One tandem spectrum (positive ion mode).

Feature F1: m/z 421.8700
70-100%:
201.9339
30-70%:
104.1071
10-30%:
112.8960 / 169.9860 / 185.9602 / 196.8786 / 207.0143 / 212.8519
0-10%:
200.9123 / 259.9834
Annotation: Likely inorganic or metal-containing ion. RT = 0.2 min

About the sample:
Species: Mus musculus
MS platform: Q Exactive
Run details: material: colon; method: reverse phase C18, positive ESI, Q Exactive; extract: methanol-water (1:1)
Project: ABX 3D Mouse Plates 1-16
Repository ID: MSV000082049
